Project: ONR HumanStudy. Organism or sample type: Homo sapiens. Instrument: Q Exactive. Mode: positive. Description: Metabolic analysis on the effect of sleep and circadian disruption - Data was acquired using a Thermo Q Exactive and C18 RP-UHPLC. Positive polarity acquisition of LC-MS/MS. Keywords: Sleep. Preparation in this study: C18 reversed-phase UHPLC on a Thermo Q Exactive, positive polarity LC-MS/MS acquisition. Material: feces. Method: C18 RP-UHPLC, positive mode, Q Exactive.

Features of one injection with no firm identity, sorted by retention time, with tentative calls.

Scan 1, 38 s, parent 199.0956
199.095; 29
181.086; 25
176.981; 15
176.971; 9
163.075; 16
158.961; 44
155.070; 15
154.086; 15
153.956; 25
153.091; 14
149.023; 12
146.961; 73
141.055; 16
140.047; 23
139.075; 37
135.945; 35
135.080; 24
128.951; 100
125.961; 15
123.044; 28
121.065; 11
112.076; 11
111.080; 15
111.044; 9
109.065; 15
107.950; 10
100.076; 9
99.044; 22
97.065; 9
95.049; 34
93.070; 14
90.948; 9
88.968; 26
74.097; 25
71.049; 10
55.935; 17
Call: C10H15O4+; most likely C10H14O4 as [M+H]+. No structure assigned. Some main peaks are unassigned, so the spectrum may be mixed.

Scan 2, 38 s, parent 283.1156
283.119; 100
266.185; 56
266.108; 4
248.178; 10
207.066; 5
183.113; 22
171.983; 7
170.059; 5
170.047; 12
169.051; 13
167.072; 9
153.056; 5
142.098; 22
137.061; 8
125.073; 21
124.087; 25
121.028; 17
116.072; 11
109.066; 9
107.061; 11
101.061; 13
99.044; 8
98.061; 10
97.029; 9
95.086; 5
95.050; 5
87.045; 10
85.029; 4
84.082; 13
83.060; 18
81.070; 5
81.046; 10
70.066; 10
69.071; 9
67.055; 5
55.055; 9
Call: Mass differences fit C2H8NO4P to 142.098. By mass alone: 109.066 C7H9O+, 101.061 C5H9O2+, 98.061 C5H8NO+, 97.029 C5H5O2+, 95.086 C7H11+, 87.045 C4H7O2+, 85.029 C4H5O2+, 84.082 C5H10N+, 83.060 C4H7N2+, 81.070 C6H9+, 81.046 C4H5N2+, 70.066 C4H8N+, 69.071 C5H9+, 67.055 C5H7+, 55.055 C4H7+. Commonly read as 84.082 (lysine or pipecolate immonium), 70.066 (proline immonium), though other structures fit.

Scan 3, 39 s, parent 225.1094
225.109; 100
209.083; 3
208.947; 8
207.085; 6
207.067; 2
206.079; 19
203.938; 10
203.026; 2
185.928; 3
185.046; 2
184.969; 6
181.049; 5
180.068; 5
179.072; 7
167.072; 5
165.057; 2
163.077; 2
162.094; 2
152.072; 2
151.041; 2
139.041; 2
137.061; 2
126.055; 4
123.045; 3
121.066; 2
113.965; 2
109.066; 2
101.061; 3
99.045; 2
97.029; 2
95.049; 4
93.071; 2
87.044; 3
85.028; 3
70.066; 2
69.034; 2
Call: By mass alone: 101.061 C5H9O2+, 99.045 C5H7O2+, 87.044 C4H7O2+, 85.028 C4H5O2+, 69.034 C4H5O+.

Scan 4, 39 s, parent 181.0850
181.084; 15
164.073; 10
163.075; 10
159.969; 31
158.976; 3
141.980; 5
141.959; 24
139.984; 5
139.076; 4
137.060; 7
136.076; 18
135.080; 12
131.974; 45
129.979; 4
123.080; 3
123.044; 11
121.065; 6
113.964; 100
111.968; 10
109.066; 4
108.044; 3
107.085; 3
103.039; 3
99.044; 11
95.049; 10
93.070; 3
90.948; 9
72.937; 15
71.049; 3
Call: Tentative composition C10H13O3+. A better scan would help confirm this. Some main peaks are unassigned, so the spectrum may be mixed.

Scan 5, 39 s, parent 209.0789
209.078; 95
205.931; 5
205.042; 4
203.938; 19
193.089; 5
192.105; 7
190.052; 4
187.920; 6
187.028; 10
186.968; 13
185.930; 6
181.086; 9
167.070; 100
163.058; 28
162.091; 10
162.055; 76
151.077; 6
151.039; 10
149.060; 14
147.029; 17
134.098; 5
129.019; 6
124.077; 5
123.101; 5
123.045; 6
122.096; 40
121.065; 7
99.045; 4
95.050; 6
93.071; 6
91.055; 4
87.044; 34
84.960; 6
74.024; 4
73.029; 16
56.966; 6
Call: By mass alone: 95.050 C6H7O+, 93.071 C7H9+, 87.044 C4H7O2+, 73.029 C3H5O2+.

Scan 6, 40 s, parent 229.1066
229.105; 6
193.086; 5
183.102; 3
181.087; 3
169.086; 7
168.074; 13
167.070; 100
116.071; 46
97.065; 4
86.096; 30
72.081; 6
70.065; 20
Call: By mass alone: 86.096 C5H12N+, 72.081 C4H10N+, 70.065 C4H8N+. Commonly read as 86.096 (leucine or isoleucine immonium), 70.065 (proline immonium), though other structures fit.

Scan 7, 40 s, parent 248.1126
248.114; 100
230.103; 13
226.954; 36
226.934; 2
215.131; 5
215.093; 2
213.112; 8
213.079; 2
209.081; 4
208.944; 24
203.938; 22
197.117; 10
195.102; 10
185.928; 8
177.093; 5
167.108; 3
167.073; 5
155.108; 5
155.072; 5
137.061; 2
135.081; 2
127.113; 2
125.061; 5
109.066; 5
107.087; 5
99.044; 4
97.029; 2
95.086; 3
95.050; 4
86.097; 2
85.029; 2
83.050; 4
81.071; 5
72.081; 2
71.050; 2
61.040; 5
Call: Mass differences fit H2O to 230.103. By mass alone: 135.081 C9H11O+, 109.066 C7H9O+, 107.087 C8H11+, 95.086 C7H11+, 86.097 C5H12N+, 85.029 C4H5O2+, 83.050 C5H7O+, 81.071 C6H9+, 72.081 C4H10N+, 71.050 C4H7O+.

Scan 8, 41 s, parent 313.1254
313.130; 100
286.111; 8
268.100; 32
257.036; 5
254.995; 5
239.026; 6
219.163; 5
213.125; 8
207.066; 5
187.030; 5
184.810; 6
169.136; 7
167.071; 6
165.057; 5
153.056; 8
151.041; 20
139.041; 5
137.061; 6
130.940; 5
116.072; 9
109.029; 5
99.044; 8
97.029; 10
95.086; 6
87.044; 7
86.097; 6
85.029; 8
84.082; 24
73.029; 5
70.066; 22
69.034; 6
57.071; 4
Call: By mass alone: 116.072 C5H10NO2+, 109.029 C6H5O2+, 97.029 C5H5O2+, 95.086 C7H11+, 87.044 C4H7O2+, 86.097 C5H12N+, 85.029 C4H5O2+, 84.082 C5H10N+, 73.029 C3H5O2+, 70.066 C4H8N+, 69.034 C4H5O+, 57.071 C4H9+. Commonly read as 86.097 (leucine or isoleucine immonium), 84.082 (lysine or pipecolate immonium), 70.066 (proline immonium), though other structures fit.

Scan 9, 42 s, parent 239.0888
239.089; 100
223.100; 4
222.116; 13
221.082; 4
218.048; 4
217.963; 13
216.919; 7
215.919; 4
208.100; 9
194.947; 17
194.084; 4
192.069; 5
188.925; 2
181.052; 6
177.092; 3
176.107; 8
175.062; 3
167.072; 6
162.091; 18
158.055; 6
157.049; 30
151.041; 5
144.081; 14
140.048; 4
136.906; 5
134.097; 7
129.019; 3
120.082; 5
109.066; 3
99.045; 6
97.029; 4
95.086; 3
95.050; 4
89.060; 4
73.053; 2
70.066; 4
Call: By mass alone: 144.081 C10H10N+, 134.097 C9H12N+, 129.019 C5H5O4+, 109.066 C7H9O+, 99.045 C5H7O2+, 97.029 C5H5O2+, 95.086 C7H11+, 95.050 C6H7O+, 89.060 C4H9O2+.

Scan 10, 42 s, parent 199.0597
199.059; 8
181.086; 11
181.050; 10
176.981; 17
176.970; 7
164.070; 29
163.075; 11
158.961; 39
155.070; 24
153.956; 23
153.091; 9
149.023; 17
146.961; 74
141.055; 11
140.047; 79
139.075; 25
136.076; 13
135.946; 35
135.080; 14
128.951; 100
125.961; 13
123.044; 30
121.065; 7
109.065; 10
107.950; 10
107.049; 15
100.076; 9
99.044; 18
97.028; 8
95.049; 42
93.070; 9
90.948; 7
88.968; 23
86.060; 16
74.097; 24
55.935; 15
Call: C9H11O5+; most likely C9H10O5 as [M+H]+. No structure assigned. Some main peaks are unassigned, so the spectrum may be mixed.

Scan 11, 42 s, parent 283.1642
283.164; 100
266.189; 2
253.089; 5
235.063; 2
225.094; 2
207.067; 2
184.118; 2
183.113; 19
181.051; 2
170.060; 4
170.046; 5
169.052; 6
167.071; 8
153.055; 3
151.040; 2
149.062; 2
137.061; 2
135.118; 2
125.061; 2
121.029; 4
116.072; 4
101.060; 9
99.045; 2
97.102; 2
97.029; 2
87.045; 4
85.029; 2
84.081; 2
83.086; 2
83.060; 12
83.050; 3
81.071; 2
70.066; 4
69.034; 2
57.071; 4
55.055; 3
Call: Ranked ion formulas (unconfirmed): C14H23N2O4+ (80% of fragment height). By mass alone: 125.061 C7H9O2+, 116.072 C5H10NO2+, 99.045 C5H7O2+, 97.102 C7H13+, 97.029 C5H5O2+, 87.045 C4H7O2+, 85.029 C4H5O2+, 84.081 C5H10N+, 83.086 C6H11+, 83.060 C4H7N2+, 81.071 C6H9+, 70.066 C4H8N+, 69.034 C4H5O+, 57.071 C4H9+, 55.055 C4H7+. Commonly read as 70.066 (proline immonium), though other structures fit.

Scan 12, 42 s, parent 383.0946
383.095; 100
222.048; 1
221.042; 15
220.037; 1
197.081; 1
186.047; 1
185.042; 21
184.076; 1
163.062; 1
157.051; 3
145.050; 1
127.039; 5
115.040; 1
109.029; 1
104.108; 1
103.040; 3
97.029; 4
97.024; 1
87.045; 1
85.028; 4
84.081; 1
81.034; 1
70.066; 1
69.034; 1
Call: [M+Na]+ of C15H20O10; probably Benzoic acid + 1O, 2MeO, O-Hex, COc1cc(C(=O)OC2OC(CO)C(O)C(O)C2O)cc(OC)c1O or a near isomer. Class: Tannins.
Peak formulas, by exact mass: 69.034 = C4H5O+; 81.034 = C5H5O+; 85.028 = C4H5O2+; 87.045 = C4H7O2+; 97.029 = C5H5O2+; 103.040 = C4H7O3+; 115.040 = C5H7O3+; 127.039 = C6H7O3+; 185.042 = C6H10NaO5+; 221.042 = C9H10NaO5+; 383.095 = C15H20NaO10+ precursor
Possible structures for C15H20O10 [M+Na]+ (probability): Benzoic acid + 1O, 2MeO, O-Hex, COc1cc(C(=O)OC2OC(CO)C(O)C(O)C2O)cc(OC)c1O: 13%; Glucosyringic acid, COc1cc(C(=O)O)cc(OC)c1OC1OC(CO)C(O)C(O)C1O: 4%; not listed: 83%

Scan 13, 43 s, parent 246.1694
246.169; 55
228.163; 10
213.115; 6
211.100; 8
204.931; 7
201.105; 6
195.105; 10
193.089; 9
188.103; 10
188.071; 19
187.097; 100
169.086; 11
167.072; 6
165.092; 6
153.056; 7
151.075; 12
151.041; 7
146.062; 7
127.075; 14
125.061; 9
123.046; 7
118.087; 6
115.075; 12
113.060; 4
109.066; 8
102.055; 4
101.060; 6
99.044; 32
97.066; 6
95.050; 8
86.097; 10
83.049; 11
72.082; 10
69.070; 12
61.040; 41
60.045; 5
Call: Tentative composition C12H24NO4+.
Peak formulas, by exact mass: 60.045 = C2H6NO+; 69.070 = C5H9+; 72.082 = C4H10N+; 83.049 = C5H7O+; 86.097 = C5H12N+; 95.050 = C6H7O+; 97.066 = C6H9O+; 99.044 = C5H7O2+; 101.060 = C5H9O2+; 102.055 = C4H8NO2+; 109.066 = C7H9O+; 113.060 = C6H9O2+; 115.075 = C6H11O2+; 118.087 = C5H12NO2+; 125.061 = C7H9O2+; 127.075 = C7H11O2+; 151.075 = C9H11O2+; 169.086 = C9H13O3+; 187.097 = C9H15O4+; 246.169 = C12H24NO4+ precursor

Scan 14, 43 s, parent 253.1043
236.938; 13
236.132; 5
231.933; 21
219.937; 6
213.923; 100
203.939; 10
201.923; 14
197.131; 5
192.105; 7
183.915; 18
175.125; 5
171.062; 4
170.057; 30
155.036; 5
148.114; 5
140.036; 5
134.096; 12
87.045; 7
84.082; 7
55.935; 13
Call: By mass alone: 134.096 C9H12N+, 87.045 C4H7O2+.

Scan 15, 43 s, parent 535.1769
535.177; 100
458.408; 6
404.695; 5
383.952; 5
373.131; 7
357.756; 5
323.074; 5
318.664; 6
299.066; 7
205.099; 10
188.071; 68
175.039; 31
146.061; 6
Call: Composition C24H32NaO12+; not identified further. A better scan would help confirm this.

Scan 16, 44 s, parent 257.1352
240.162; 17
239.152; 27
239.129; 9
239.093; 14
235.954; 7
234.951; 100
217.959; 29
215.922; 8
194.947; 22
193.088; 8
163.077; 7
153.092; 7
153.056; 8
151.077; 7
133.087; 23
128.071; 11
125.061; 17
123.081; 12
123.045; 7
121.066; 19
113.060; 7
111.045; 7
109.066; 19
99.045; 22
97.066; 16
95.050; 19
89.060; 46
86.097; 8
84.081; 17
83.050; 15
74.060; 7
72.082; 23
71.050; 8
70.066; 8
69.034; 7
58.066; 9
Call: By mass alone: 109.066 C7H9O+, 89.060 C4H9O2+, 74.060 C3H8NO+, 58.066 C3H8N+. Commonly read as 89.060 (polyethylene glycol unit), though other structures fit.
